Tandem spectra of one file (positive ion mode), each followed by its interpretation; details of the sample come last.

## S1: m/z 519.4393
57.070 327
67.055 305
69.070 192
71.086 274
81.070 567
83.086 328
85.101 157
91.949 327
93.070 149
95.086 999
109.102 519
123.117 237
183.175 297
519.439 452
Tentative composition C33H59O4+. Retention time: 19.8 min. Collision energy 27.5.
Peak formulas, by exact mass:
  m/z 519.439 precursor
  m/z 183.175 C12H23O+
  m/z 123.117 C9H15+
  m/z 109.102 C8H13+
  m/z 95.086 C7H11+
  m/z 93.070 C7H9+
  m/z 85.101 C6H13+
  m/z 83.086 C6H11+
  m/z 81.070 C6H9+
  m/z 71.086 C5H11+
  m/z 69.070 C5H9+
  m/z 67.055 C5H7+
  m/z 57.070 C4H9+

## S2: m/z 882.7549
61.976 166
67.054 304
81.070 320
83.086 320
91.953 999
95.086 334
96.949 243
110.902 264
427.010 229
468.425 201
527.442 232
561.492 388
Tentative composition C56H100NO6+. Retention time: 19.8 min. Collision energy 27.5.

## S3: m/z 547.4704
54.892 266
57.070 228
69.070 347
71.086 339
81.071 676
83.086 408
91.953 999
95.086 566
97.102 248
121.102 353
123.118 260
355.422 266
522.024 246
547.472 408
Tentative composition C35H63O4+. (p = 0.58). Retention time: 19.9 min. Collision energy 27.5.
Peak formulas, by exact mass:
  m/z 547.472 precursor
  m/z 123.118 C9H15+
  m/z 121.102 C9H13+
  m/z 97.102 C7H13+
  m/z 95.086 C7H11+
  m/z 83.086 C6H11+
  m/z 81.071 C6H9+
  m/z 71.086 C5H11+
  m/z 69.070 C5H9+
  m/z 57.070 C4H9+

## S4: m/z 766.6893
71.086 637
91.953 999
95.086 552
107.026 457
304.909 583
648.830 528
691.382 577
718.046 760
Ion formula C47H92NO6+; adduct and structure open. A better scan would help confirm this. Much of the strong signal is not assigned to this ion. Retention time: 20.0 min. Collision energy 27.5.

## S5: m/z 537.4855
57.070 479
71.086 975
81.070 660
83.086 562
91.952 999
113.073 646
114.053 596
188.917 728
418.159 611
Ion formula C34H65O4+; adduct and structure open. A better scan would help confirm this. Much of the strong signal is not assigned to this ion. Retention time: 20.0 min. Collision energy 27.5.

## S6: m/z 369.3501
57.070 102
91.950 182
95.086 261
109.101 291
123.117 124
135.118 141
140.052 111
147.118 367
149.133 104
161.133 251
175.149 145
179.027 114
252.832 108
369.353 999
Tentatively 5-beta-cholestan-3-beta,6-beta-diol, CC(C)CCCC(C)C1CCC2C3CC(O)C4CC(O)CCC4(C)C3CCC12C or a related isomer (C27H48O2, [M+H-2H2O]+). Likely class: Steroids and steroid derivatives. (p = 0.65). Retention time: 20.0 min. Collision energy 27.5.
Peak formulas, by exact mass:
  m/z 369.353 precursor
  m/z 175.149 C13H19+
  m/z 161.133 C12H17+
  m/z 149.133 C11H17+
  m/z 147.118 C11H15+
  m/z 135.118 C10H15+
  m/z 123.117 C9H15+
  m/z 109.101 C8H13+
  m/z 95.086 C7H11+
  m/z 57.070 C4H9+

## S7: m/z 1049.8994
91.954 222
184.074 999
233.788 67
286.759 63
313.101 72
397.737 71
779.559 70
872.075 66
Tentative composition C63H122N2O7P+. Retention time: 20.1 min. Collision energy 27.5.
Peak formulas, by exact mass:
  m/z 184.074 C5H15NO4P+

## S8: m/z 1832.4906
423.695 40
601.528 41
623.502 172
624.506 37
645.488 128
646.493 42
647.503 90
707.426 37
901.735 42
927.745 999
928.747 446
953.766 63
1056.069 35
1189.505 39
Tentative composition C118H200NaO12+. Another ion of the same compound would help confirm this. Much of the strong signal is not assigned to this ion. Retention time: 20.2 min. Collision energy 27.5.

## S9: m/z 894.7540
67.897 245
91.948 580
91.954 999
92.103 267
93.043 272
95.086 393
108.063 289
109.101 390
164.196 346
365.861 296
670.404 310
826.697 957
Tentative composition C57H100NO6+. Much of the strong signal is not assigned to this ion. Retention time: 20.2 min. Collision energy 27.5.

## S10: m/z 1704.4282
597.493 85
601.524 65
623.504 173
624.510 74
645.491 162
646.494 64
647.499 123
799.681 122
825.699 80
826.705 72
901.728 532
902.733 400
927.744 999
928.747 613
Ion formula C108H192NaO12+; adduct and structure open. Another ion of the same compound would help confirm this. Much of the strong signal is not assigned to this ion. Retention time: 20.2 min. Collision energy 27.5.

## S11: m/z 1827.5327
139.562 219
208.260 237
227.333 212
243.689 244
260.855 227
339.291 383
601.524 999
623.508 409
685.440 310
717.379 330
Ion formula C118H204NO12+; adduct and structure open. Another ion of the same compound would help confirm this. Much of the strong signal is not assigned to this ion. Retention time: 20.2 min. Collision energy 27.5.

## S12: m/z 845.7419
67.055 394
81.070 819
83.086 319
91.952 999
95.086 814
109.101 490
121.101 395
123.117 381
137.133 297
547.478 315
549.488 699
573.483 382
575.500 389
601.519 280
Tentative composition C53H98NO6+. What was isolated is the M+1 isotope of that ion. (p = 0.83). Retention time: 20.3 min. Collision energy 27.5.

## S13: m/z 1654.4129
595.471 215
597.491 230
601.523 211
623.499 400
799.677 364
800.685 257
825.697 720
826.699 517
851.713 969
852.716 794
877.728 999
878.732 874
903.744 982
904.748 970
Tentative composition C106H189O12+. Another ion of the same compound would help confirm this. Much of the strong signal is not assigned to this ion. Retention time: 20.3 min. Collision energy 27.5.

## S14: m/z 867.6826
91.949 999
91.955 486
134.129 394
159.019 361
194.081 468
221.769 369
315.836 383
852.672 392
Tentative composition C53H96KO6+. Another ion of the same compound would help confirm this. Much of the strong signal is not assigned to this ion. Retention time: 20.3 min. Collision energy 27.5.

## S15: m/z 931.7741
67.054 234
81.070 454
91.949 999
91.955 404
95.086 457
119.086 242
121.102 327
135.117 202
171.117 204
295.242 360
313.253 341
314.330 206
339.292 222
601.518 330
Tentative composition C59H104NaO6+. Another ion of the same compound would help confirm this. (p = 0.78). Retention time: 20.4 min. Collision energy 27.5.
Peak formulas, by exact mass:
  m/z 339.292 C21H39O3+
  m/z 171.117 C13H15+
  m/z 135.117 C10H15+
  m/z 121.102 C9H13+
  m/z 119.086 C9H11+
  m/z 95.086 C7H11+
  m/z 81.070 C6H9+
  m/z 67.054 C5H7+

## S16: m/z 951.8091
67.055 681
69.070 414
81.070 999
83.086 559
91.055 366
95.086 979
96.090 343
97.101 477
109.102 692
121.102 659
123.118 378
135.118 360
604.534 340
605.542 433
Tentative composition C60H107N2O6+. Another ion of the same compound would help confirm this. (p = 0.76). Retention time: 20.4 min. Collision energy 27.5.
Peak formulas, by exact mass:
  m/z 605.542 C41H69N2O+
  m/z 135.118 C10H15+
  m/z 123.118 C9H15+
  m/z 121.102 C9H13+
  m/z 109.102 C8H13+
  m/z 97.101 C7H13+
  m/z 95.086 C7H11+
  m/z 91.055 C7H7+
  m/z 83.086 C6H11+
  m/z 81.070 C6H9+
  m/z 69.070 C5H9+
  m/z 67.055 C5H7+

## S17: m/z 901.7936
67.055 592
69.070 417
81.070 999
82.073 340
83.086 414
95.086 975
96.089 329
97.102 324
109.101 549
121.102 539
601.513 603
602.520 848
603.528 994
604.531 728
Tentative composition C56H105N2O6+. Another ion of the same compound would help confirm this. (p = 0.68). Retention time: 20.5 min. Collision energy 27.5.
Peak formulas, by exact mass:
  m/z 604.531 C38H70NO4+
  m/z 603.528 C34H71N2O6+
  m/z 602.520 C38H68NO4+
  m/z 601.513 C34H69N2O6+
  m/z 121.102 C9H13+
  m/z 109.101 C8H13+
  m/z 97.102 C7H13+
  m/z 95.086 C7H11+
  m/z 83.086 C6H11+
  m/z 81.070 C6H9+
  m/z 69.070 C5H9+
  m/z 67.055 C5H7+

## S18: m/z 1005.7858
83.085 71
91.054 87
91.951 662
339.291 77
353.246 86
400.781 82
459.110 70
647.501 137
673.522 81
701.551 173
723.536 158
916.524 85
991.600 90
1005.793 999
Ion formula C65H106NaO6+; adduct and structure open. Another ion of the same compound would help confirm this. Retention time: 20.5 min. Collision energy 27.5.

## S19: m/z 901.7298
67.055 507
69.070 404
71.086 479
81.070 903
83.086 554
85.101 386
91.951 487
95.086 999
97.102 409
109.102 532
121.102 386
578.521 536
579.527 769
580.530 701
C57H98NaO6+; most likely C57H98O6 as [M+Na]+. No structure assigned. Likely class: Glycerolipids. A better scan would help confirm this. (p = 0.90) The spectrum may be mixed. Retention time: 20.6 min. Collision energy 27.5.
Peak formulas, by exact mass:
  m/z 121.102 C9H13+
  m/z 109.102 C8H13+
  m/z 97.102 C7H13+
  m/z 95.086 C7H11+
  m/z 85.101 C6H13+
  m/z 83.086 C6H11+
  m/z 81.070 C6H9+
  m/z 71.086 C5H11+
  m/z 69.070 C5H9+
  m/z 67.055 C5H7+

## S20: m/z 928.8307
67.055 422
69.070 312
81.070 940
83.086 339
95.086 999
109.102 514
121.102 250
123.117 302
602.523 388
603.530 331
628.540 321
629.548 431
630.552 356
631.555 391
Tentative composition C59H110NO6+. (p = 0.65). Retention time: 20.7 min. Collision energy 27.5.
Peak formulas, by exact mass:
  m/z 631.555 C40H73NO4+•
  m/z 630.552 C40H72NO4+
  m/z 629.548 C41H73O4+
  m/z 628.540 C41H72O4+•
  m/z 123.117 C9H15+
  m/z 121.102 C9H13+
  m/z 109.102 C8H13+
  m/z 95.086 C7H11+
  m/z 83.086 C6H11+
  m/z 81.070 C6H9+
  m/z 69.070 C5H9+
  m/z 67.055 C5H7+

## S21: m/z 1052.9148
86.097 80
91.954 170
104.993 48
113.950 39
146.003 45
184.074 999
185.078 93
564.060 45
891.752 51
Tentative composition C63H124N2O7P+. Retention time: 20.8 min. Collision energy 27.5.

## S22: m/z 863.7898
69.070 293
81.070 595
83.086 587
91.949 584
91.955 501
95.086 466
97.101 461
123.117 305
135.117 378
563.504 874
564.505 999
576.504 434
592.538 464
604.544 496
Ion formula C54H104NO6+; adduct and structure open. Likely class: Glycerolipids. What was isolated is the M+1 isotope of that ion. (p = 0.93). Retention time: 20.8 min. Collision energy 27.5.

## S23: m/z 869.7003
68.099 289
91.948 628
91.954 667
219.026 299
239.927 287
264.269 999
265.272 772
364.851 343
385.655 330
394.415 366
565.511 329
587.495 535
Tentative composition C53H98KO6+. Another ion of the same compound would help confirm this. The spectrum may be mixed. Retention time: 20.9 min. Collision energy 27.5.

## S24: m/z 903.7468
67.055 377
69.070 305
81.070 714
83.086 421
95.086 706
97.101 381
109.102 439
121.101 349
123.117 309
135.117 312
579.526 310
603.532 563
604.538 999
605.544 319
C57H100NaO6+; most likely C57H100O6 as [M+Na]+. No structure assigned. (p = 0.72) The spectrum may be mixed. Retention time: 21.0 min. Collision energy 27.5.
Peak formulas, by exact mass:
  m/z 135.117 C10H15+
  m/z 123.117 C9H15+
  m/z 121.101 C9H13+
  m/z 109.102 C8H13+
  m/z 97.101 C7H13+
  m/z 95.086 C7H11+
  m/z 83.086 C6H11+
  m/z 81.070 C6H9+
  m/z 69.070 C5H9+
  m/z 67.055 C5H7+

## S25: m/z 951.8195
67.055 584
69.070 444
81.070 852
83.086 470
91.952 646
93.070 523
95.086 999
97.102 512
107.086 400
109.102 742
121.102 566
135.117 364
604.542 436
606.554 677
Ion formula C61H108NO6+; adduct and structure open. Likely class: Glycerolipids. What was isolated is the M+1 isotope of that ion. (p = 0.97). Retention time: 21.0 min. Collision energy 27.5.

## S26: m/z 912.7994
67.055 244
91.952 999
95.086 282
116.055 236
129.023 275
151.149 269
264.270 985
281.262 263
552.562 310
Tentative composition C58H106NO6+. (p = 0.78). Retention time: 21.0 min. Collision energy 27.5.
Peak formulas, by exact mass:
  m/z 552.562 C40H72+•
  m/z 264.270 C18H34N+
  m/z 151.149 C11H19+
  m/z 95.086 C7H11+
  m/z 67.055 C5H7+

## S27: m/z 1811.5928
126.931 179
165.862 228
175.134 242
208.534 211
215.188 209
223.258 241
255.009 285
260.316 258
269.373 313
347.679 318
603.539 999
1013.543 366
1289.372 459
Ion formula C116H212NO12+; adduct and structure open. Another ion of the same compound would help confirm this. Much of the strong signal is not assigned to this ion. Retention time: 21.0 min. Collision energy 27.5.

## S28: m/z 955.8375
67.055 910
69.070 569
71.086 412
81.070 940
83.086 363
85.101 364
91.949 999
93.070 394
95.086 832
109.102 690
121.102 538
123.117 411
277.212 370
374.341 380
Tentative composition C60H111N2O6+. Another ion of the same compound would help confirm this. (p = 0.85). Retention time: 21.0 min. Collision energy 27.5.
Peak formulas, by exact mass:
  m/z 374.341 C25H44NO+
  m/z 277.212 C13H29N2O4+
  m/z 123.117 C9H15+
  m/z 121.102 C9H13+
  m/z 109.102 C8H13+
  m/z 95.086 C7H11+
  m/z 93.070 C7H9+
  m/z 85.101 C6H13+
  m/z 83.086 C6H11+
  m/z 81.070 C6H9+
  m/z 71.086 C5H11+
  m/z 69.070 C5H9+
  m/z 67.055 C5H7+

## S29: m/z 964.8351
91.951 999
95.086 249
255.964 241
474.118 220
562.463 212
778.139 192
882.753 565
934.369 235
Tentative composition C62H110NO6+. Much of the strong signal is not assigned to this ion. Retention time: 21.0 min. Collision energy 27.5.

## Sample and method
Mass spectrometer: Thermo Q Exactive Orbitrap
This injection: run type: pooled QC; material: Blood (plasma); chromatography: Reversed phase; Thermo Acclaim C30 (150 x 2.1mm,3um)
Title: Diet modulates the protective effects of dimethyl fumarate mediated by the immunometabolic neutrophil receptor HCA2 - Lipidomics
